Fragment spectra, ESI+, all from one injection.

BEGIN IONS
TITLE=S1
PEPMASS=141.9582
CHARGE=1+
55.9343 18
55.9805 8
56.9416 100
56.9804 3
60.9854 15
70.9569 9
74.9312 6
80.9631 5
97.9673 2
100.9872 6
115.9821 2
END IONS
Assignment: Reads as inorganic or metal-containing ion. RT 0.9 min.

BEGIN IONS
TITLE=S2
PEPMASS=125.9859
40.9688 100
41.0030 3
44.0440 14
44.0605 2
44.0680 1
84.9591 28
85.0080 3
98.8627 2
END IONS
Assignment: Reads as inorganic or metal-containing ion. A better scan would help confirm this. RT 0.8 min.

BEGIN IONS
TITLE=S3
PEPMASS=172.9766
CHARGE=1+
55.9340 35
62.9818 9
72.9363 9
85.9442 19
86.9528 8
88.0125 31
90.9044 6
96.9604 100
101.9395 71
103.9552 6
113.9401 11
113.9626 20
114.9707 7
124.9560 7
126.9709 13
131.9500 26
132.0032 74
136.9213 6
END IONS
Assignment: Reads as inorganic or metal-containing ion. RT 0.9 min.

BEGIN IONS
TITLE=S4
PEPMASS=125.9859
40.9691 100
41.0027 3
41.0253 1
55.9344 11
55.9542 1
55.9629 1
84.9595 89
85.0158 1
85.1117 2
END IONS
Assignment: Reads as inorganic or metal-containing ion. RT 0.8 min.

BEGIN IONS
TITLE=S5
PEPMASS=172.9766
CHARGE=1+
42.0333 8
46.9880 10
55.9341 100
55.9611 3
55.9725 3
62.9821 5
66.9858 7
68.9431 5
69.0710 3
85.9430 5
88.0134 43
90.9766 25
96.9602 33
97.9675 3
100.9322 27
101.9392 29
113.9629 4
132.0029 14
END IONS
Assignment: Reads as inorganic or metal-containing ion. RT 1.0 min.

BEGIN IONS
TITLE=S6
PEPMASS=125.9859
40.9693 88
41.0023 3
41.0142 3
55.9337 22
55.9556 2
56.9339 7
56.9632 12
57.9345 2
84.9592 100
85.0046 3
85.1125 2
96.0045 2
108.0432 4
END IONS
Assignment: Reads as inorganic or metal-containing ion. RT 0.8 min.

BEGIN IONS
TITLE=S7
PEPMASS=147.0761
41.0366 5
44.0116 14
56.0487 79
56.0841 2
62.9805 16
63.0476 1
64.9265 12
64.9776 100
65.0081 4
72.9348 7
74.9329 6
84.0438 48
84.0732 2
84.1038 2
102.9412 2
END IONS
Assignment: Composition C5H11N2O3+; not identified further. A better scan would help confirm this. Much of the strong signal is not assigned to this ion. RT 0.8 min.

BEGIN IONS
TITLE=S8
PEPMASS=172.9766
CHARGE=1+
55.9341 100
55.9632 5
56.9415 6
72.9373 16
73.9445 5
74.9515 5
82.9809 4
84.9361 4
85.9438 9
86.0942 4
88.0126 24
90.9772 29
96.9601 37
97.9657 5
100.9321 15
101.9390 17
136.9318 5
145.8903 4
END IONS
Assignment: Reads as inorganic or metal-containing ion. RT 0.8 min.

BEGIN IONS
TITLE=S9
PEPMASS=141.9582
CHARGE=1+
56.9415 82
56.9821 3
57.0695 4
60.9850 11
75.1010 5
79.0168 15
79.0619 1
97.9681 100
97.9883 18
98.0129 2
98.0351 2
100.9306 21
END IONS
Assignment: Reads as inorganic or metal-containing ion. RT 0.9 min.

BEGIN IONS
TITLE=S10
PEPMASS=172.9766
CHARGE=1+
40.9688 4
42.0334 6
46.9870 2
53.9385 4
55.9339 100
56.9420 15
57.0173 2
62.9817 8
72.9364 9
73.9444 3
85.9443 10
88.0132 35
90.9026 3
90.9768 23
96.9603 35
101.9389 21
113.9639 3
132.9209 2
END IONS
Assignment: Reads as inorganic or metal-containing ion. RT 0.9 min.

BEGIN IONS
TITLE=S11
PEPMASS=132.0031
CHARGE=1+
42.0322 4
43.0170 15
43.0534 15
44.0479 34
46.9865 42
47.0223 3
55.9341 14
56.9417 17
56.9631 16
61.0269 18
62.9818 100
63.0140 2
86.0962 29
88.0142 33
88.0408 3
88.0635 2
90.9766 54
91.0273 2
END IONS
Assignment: Reads as salt cluster ion (C3H4NO2Na2+). RT 0.9 min.

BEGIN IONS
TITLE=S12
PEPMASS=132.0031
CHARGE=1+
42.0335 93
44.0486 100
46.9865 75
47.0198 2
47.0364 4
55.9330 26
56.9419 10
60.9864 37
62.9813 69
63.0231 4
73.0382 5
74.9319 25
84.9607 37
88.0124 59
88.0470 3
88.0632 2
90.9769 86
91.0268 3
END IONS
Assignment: Reads as salt cluster ion (C3H4NO2Na2+). RT 0.9 min.

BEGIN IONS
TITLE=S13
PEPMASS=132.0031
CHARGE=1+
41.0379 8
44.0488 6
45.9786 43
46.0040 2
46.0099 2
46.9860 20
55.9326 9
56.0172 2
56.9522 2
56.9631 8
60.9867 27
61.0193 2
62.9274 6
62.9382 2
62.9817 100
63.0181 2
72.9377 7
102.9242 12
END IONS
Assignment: Reads as inorganic or metal-containing ion. RT 1.0 min.

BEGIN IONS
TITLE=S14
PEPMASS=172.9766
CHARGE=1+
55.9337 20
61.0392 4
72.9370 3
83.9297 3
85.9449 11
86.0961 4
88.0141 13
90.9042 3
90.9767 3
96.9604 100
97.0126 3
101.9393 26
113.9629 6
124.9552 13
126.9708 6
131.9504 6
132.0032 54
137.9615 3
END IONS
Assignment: Reads as inorganic or metal-containing ion. RT 1.0 min.

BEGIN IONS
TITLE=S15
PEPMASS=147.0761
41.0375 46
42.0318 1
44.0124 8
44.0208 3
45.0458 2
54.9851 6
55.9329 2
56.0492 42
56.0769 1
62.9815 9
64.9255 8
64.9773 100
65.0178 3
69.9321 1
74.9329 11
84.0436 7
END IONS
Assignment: Composition C5H11N2O3+; not identified further. A better scan would help confirm this. Much of the strong signal is not assigned to this ion. RT 0.8 min.

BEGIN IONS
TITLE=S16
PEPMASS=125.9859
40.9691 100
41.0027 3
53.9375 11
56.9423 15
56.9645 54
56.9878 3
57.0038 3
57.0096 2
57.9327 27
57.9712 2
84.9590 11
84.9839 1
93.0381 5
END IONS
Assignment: Reads as inorganic or metal-containing ion. RT 0.8 min.

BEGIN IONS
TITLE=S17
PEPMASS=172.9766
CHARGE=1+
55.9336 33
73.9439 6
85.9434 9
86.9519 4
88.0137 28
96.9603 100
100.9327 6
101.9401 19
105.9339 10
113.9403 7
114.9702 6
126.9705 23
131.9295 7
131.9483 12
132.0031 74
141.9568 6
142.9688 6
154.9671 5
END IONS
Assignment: Reads as inorganic or metal-containing ion. RT 0.9 min.

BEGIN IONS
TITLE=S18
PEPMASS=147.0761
41.0372 14
44.0475 3
56.0484 11 C3H6N+ (C2H5NO3 lost)
64.9269 1
64.9768 13
68.9643 2
74.0220 4
82.0925 1
84.0441 100 C4H6NO+ (CH5NO2 lost)
84.0902 3
84.1012 2
85.0275 4
102.0538 2
106.0037 20
130.0477 1
END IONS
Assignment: [M+H]+ of C5H10N2O3, probably Glutamine, NC(=O)CCC(N)C(=O)O. A better scan would help confirm this. RT 0.8 min.
Candidates for C5H10N2O3 [M+H]+, with the chance of each: Glutamine, NC(=O)CCC(N)C(=O)O: 0.82 | something else: 0.18

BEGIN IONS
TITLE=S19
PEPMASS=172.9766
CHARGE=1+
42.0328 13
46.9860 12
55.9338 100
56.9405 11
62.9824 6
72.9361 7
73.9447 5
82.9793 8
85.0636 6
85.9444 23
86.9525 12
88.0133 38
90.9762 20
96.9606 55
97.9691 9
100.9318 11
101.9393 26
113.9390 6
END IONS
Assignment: Reads as inorganic or metal-containing ion. RT 0.8 min.

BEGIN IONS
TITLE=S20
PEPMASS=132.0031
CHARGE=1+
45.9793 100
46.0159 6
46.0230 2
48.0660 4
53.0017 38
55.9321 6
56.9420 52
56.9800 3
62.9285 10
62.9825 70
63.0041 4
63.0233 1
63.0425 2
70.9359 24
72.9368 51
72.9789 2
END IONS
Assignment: Reads as inorganic or metal-containing ion. A better scan would help confirm this. RT 0.9 min.

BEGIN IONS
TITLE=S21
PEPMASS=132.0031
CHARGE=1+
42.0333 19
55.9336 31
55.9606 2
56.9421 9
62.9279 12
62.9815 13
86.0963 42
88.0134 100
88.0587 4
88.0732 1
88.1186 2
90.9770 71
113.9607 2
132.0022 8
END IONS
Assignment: Reads as salt cluster ion (C3H4NO2Na2+). A better scan would help confirm this. RT 0.9 min.

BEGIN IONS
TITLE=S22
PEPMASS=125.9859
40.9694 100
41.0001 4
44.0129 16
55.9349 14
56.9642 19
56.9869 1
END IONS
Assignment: Reads as inorganic or metal-containing ion. RT 1.0 min.

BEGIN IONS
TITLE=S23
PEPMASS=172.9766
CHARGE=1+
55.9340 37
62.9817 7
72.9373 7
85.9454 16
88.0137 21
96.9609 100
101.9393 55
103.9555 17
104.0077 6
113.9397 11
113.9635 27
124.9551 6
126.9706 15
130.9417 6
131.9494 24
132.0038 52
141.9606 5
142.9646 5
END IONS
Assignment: Reads as inorganic or metal-containing ion. RT 0.9 min.

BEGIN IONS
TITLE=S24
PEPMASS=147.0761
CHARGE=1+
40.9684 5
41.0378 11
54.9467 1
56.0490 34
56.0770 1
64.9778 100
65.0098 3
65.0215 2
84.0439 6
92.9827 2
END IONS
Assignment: Composition C5H11N2O3+; not identified further. Much of the strong signal is not assigned to this ion. RT 0.9 min.

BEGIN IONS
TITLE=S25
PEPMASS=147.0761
41.0380 4
56.0487 4 C3H6N+ (C2H5NO3 lost)
57.0696 4
64.9768 3
72.9348 2
84.0439 100 C4H6NO+ (CH5NO2 lost)
84.0889 3
84.1007 2
85.0283 4 C4H5O2+ (CH6N2O lost)
101.0703 11 C4H9N2O+ (CH2O2 lost)
105.9520 2
106.0036 28
130.0491 78 C5H8NO3+ (NH3 lost)
147.0750 6 C5H11N2O3+ precursor
END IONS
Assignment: [M+H]+ of C5H10N2O3, probably Glutamine, NC(=O)CCC(N)C(=O)O. RT 0.8 min.
Candidates for C5H10N2O3 [M+H]+, with the chance of each: Glutamine, NC(=O)CCC(N)C(=O)O: 0.88 | something else: 0.12

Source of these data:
Organism: Thapsia garganica
Preparation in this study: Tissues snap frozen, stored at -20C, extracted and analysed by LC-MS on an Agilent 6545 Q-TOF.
Study: Thapsia Chemical Defense
Accession: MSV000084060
